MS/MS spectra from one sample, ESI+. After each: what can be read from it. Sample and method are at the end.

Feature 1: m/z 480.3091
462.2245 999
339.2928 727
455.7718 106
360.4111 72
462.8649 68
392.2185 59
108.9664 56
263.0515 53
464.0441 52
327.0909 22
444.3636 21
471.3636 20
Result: Ion formula probably C23H47NO7P+. Some main peaks are unassigned, so the spectrum may be mixed. Retention 81 s.

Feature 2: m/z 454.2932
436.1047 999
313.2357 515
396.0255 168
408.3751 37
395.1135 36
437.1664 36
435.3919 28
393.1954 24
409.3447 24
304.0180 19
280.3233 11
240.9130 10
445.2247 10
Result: Ion formula probably C21H45NO7P+. Some main peaks are unassigned, so the spectrum may be mixed. Retention 199 s.

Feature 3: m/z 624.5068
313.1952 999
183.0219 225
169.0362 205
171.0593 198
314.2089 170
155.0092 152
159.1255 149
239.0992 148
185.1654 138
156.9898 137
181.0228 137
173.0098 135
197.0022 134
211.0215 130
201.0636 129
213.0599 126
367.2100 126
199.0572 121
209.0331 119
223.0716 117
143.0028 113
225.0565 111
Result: Ion formula probably C41H67O4+. The selected precursor is its M+1 isotope peak. Retention 742 s.

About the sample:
Species: Mus musculus
MS platform: LTQ-FT Thermo Scientific
Run details: method: TG positive mode LC-MS, LTQ ion trap; treatment: fasted, normal chow diet; genotype: wild type; material: hepatocyte lipid droplets
Project: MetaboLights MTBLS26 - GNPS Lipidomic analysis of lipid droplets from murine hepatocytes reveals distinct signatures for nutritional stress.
